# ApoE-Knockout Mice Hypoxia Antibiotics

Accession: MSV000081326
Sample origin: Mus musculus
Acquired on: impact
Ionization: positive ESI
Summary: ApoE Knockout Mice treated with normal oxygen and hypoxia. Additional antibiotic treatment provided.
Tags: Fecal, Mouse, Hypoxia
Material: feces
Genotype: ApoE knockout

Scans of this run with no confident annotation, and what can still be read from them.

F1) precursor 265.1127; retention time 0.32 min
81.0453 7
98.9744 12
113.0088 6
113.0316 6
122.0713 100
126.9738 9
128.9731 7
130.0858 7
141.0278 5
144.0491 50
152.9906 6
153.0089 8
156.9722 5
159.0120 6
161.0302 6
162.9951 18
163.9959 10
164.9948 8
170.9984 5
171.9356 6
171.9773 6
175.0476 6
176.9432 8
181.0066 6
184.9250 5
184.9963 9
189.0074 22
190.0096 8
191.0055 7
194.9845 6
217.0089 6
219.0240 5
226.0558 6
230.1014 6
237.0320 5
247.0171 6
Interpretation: Best ion formula, uncertain: C12H17N4OS+. Class: Diazines. Confidence 0.68.
Peaks:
  81.0453 C4H5N2+
  122.0713 C6H8N3+

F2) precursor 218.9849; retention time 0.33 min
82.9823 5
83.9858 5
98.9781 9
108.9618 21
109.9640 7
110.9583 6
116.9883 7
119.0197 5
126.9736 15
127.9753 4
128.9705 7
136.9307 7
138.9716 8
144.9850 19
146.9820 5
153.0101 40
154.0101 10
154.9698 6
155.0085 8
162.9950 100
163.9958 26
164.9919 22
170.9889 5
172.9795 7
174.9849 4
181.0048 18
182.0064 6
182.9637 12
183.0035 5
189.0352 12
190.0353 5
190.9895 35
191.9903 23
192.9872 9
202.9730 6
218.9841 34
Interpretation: Best ion formula, uncertain: C11H4ClO3+.

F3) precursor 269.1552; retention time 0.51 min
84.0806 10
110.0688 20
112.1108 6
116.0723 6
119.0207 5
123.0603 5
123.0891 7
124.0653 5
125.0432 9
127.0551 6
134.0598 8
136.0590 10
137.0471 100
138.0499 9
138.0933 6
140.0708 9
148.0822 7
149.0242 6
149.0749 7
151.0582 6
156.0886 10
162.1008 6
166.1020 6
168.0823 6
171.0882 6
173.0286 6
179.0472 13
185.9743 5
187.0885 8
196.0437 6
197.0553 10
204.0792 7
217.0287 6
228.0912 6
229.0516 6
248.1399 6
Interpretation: Small ions: 127.0551 C10H7+.

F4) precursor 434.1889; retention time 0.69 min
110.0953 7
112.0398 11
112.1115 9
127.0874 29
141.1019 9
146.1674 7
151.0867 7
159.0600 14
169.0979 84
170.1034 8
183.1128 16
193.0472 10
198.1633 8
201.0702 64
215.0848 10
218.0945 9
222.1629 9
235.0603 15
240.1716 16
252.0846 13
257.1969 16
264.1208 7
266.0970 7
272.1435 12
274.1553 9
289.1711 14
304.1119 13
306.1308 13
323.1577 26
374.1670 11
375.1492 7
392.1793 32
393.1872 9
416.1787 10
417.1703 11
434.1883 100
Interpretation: Likely formula C17H31N5O4S2 ([M+H]+, ion C17H32N5O4S2+). This scan alone may not settle the call. Confidence 0.81.
Peaks:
  112.0398 C5H6NO2+
  112.1115 C7H14N+
  127.0874 C6H11N2O+
  141.1019 C7H13N2O+
  151.0867 C8H11N2O+
  169.0979 C8H13N2O2+
  183.1128 C9H15N2O2+
  193.0472 C6H13N2OS2+
  218.0945 C8H16N3O2S+
  222.1629 C9H24N3OS+
  240.1716 C12H22N3O2+
  257.1969 C12H25N4O2+
  272.1435 C12H22N3O2S+
  274.1553 C15H20N3O2+
  306.1308 C12H24N3O2S2+
  323.1577 C12H27N4O2S2+
  374.1670 C15H28N5O2S2+
  392.1793 C15H30N5O3S2+
  416.1787 C17H30N5O3S2+
  434.1883 C17H32N5O4S2+ (precursor)

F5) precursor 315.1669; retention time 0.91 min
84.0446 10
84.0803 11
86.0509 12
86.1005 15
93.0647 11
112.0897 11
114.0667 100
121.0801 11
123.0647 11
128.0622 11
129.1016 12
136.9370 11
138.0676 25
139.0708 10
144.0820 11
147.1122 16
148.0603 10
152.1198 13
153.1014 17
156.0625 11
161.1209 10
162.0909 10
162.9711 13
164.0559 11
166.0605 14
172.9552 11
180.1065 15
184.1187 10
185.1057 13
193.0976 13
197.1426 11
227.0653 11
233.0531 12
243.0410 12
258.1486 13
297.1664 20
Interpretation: Small ions: 147.1122 C6H15N2O2+, 84.0803 C5H10N+, 84.0446 C4H6NO+.

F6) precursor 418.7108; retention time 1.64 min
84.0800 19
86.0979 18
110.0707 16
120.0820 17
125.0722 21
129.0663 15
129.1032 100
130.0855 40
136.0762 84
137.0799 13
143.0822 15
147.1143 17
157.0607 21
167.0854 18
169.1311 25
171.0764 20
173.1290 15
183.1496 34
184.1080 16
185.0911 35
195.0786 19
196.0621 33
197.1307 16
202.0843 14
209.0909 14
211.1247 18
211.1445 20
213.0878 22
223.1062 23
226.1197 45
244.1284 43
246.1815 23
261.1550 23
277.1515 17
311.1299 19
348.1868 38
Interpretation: Small ions: 157.0607 C6H9N2O3+, 136.0762 C8H10NO+, 129.1032 C6H13N2O+, 110.0707 C5H8N3+, 84.0800 C5H10N+.

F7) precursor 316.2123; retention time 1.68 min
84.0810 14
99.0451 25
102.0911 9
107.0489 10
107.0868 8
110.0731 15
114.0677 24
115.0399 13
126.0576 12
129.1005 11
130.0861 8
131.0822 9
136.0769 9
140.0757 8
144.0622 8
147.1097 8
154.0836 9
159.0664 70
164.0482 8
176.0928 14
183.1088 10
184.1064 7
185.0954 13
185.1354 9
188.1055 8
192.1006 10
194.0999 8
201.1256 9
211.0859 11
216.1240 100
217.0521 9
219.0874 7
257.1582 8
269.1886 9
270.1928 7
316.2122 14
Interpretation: Composition C16H30NO5+; not identified further. This scan alone may not settle the call. Confidence 0.93.
Structure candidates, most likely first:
  COC(=O)CCC(=O)OCCN1C(C)(C)CC(O)CC1(C)C as [M+H]+ 0.12
  C=C(CC(=O)OC)OOCCN1C(C)(C)CC(O)CC1(C)C as [M+H]+ 0.04
  Artemether, COC1OC2OC3(C)CCC4C(C)CCC(C1C)C24OO3 as [M+NH4]+ 0.03
  none of these 0.81
Peaks:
  84.0810 C5H10N+
  102.0911 C5H12NO+
  107.0489 C7H7O+
  115.0399 C5H7O3+
  130.0861 C6H12NO2+
  176.0928 C7H14NO4+
  185.0954 C13H13O+
  216.1240 C10H18NO4+
  316.2122 C16H30NO5+ (precursor)

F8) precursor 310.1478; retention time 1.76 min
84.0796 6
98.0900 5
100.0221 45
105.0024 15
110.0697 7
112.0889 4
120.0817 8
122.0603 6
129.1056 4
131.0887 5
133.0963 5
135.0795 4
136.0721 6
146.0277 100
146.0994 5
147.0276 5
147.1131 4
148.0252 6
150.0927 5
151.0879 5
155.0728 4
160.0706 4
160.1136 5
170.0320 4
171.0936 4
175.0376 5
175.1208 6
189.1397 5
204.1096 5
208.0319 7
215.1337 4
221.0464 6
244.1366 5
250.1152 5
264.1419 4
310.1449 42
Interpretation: Best ion formula, uncertain: C16H24NO3S+. This scan alone may not settle the call. Confidence 0.81.
Structure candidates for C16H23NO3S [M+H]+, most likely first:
  CCC(C)(C)c1ccc(OCC2NC(C(=O)O)CS2)cc1 0.11
  none of these 0.89
Peaks:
  100.0221 C4H6NS+
  120.0817 C8H10N+
  122.0603 C7H8NO+
  131.0887 C7H15S+
  135.0795 C9H11O+
  146.0277 C5H8NO2S+
  146.0994 C7H16NS+
  244.1366 C12H22NO2S+
  264.1419 C15H22NOS+
  310.1449 C16H24NO3S+ (precursor)

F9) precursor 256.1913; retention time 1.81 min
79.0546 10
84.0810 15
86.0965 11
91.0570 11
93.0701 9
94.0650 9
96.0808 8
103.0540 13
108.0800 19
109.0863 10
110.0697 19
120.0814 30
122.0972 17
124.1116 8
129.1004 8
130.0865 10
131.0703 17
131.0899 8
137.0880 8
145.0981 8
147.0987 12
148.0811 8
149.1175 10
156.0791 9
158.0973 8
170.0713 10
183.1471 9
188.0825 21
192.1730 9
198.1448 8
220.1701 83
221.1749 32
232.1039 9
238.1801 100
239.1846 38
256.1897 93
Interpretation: Best ion formula, uncertain: C14H26NO3+. Confidence 0.72.
Peaks:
  79.0546 C6H7+
  84.0810 C5H10N+
  86.0965 C5H12N+
  93.0701 C7H9+
  94.0650 C6H8N+
  96.0808 C6H10N+
  103.0540 C8H7+
  108.0800 C7H10N+
  120.0814 C8H10N+
  122.0972 C8H12N+
  124.1116 C8H14N+
  130.0865 C6H12NO2+
  131.0703 C6H11O3+
  149.1175 C7H17O3+
  158.0973 C11H12N+
  220.1701 C14H22NO+
  238.1801 C14H24NO2+
  256.1897 C14H26NO3+ (precursor)

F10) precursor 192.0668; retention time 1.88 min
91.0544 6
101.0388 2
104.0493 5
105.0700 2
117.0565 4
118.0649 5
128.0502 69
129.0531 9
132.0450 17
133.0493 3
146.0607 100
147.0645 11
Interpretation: Mass differences fit CH2O2 to 146.0607, C2H4O2 to 132.0450, CH2O2 + H2O to 128.0502. Small ions: 128.0502 C9H6N+, 118.0649 C8H8N+, 91.0544 C7H7+.

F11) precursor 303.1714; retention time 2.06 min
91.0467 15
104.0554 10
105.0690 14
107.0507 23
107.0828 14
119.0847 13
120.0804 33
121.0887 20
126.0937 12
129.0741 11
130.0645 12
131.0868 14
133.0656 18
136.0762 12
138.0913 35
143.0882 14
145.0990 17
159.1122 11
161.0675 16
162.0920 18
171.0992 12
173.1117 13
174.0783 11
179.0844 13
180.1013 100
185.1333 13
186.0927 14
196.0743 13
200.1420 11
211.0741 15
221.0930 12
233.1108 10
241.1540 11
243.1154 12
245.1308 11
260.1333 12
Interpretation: Likely formula C17H22N2O3 ([M+H]+, ion C17H23N2O3+). This scan alone may not settle the call. Confidence 0.75.
Peaks:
  105.0690 C8H9+
  119.0847 C9H11+
  120.0804 C8H10N+
  121.0887 C8H11N+•
  130.0645 C9H8N+
  133.0656 C9H9O+
  136.0762 C8H10NO+
  138.0913 C8H12NO+
  159.1122 C7H15N2O2+
  162.0920 C10H12NO+
  174.0783 C10H10N2O+•
  179.0844 C14H11+
  180.1013 C10H14NO2+
  185.1333 C14H17+
  211.0741 C14H11O2+
  221.0930 C11H13N2O3+

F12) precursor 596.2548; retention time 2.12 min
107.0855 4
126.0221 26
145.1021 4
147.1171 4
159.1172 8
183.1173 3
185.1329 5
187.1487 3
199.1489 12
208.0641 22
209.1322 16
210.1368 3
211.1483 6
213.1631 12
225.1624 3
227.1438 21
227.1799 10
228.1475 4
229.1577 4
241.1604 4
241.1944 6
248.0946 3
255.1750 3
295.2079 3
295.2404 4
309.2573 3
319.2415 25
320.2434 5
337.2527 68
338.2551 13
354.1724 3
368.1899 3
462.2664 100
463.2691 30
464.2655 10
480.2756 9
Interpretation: [M+H]+ of C26H45NO10S2; a weak lead is 3-Sulfocholyltaurine, CC(CCC(=O)NCCS(=O)(=O)O)C1CCC2C3C(O)CC4CC(OS(=O)(=O)O)CCC4(C)C3CC(O)C12C or something close to it. Class: Steroids and steroid derivatives. Confidence 0.53.
Structure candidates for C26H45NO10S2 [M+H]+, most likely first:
  3-Sulfocholyltaurine, CC(CCC(=O)NCCS(=O)(=O)O)C1CCC2C3C(O)CC4CC(OS(=O)(=O)O)CCC4(C)C3CC(O)C12C 0.40
  CC(CCC(=O)NCCS(=O)(=O)O)C1CCC2C3C(OS(=O)(=O)O)CC4CC(O)CCC4(C)C3CC(O)C12C 0.13
  CC(CCC(=O)NCCS(=O)(=O)O)C1CCC2C3C(OS(=O)(=O)O)C(O)C4CC(O)CCC4(C)C3CCC12C 0.06
  none of these 0.41
Peaks:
  126.0221 C2H8NO3S+
  145.1021 C11H13+
  159.1172 C12H15+
  185.1329 C14H17+
  199.1489 C15H19+
  208.0641 C7H14NO4S+
  209.1322 C16H17+
  211.1483 C16H19+
  213.1631 C16H21+
  227.1438 C16H19O+
  227.1799 C17H23+
  229.1577 C16H21O+
  241.1944 C18H25+
  295.2404 C22H31+
  319.2415 C24H31+
  337.2527 C24H33O+

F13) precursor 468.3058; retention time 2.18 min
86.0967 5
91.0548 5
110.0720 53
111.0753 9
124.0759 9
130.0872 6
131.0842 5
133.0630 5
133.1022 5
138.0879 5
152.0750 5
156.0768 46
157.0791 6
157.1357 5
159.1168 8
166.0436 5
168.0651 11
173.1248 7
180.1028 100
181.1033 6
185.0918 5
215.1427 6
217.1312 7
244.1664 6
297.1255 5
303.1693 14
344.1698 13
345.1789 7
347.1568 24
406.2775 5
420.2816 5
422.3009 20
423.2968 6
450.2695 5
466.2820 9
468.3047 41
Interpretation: Best ion formula, uncertain: C24H42N3O6+. This scan alone may not settle the call. Confidence 0.78.
Peaks:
  86.0967 C5H12N+
  91.0548 C7H7+
  110.0720 C5H8N3+
  124.0759 C7H10NO+
  130.0872 C6H12NO2+
  138.0879 C3H12N3O3+
  156.0768 C6H10N3O2+
  159.1168 C12H15+
  168.0651 C8H10NO3+
  180.1028 C10H14NO2+
  185.0918 C8H13N2O3+
  215.1427 C15H19O+
  244.1664 C11H22N3O3+
  422.3009 C23H40N3O4+
  468.3047 C24H42N3O6+ (precursor)

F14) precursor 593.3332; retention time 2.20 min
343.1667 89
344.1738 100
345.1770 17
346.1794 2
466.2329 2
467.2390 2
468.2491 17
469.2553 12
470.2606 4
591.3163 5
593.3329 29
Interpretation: Likely formula C33H44N4O6 ([M+H]+, ion C33H45N4O6+). Confidence 0.73.
Structure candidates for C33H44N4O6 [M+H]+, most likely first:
  CCC1=C(C)C(Cc2[nH]c(C=C3N=C(CC4NC(=O)C(C)C4CC)C(C)=C3CCC(=O)O)c(CCC(=O)O)c2C)NC1=O (in silico) 0.16
  none of these 0.84
Peaks:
  343.1667 C19H23N2O4+
  344.1738 C22H22N3O+
  468.2491 C26H34N3O5+
  469.2553 C28H37O6+
  593.3329 C33H45N4O6+ (precursor)

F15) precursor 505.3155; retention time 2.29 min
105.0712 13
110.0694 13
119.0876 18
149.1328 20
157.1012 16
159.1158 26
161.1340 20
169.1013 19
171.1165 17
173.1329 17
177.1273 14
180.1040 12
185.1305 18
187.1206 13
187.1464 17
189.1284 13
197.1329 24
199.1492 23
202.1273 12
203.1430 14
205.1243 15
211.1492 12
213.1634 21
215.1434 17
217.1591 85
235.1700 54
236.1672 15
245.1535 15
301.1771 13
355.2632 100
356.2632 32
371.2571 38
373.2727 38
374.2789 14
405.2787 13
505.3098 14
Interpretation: Mass differences fit C5H8O4 to 373.2727. Small ions: 173.1329 C13H17+, 171.1165 C13H15+, 169.1013 C13H13+, 157.1012 C12H13+, 149.1328 C11H17+.

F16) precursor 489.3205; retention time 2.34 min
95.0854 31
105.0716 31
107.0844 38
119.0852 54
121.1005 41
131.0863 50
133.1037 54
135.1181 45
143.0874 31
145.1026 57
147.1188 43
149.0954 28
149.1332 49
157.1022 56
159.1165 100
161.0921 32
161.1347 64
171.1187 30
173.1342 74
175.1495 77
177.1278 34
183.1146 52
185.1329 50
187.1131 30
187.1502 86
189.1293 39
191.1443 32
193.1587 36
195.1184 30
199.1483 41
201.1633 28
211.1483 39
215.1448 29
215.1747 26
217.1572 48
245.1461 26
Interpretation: Best ion formula, uncertain: C29H45O6+.
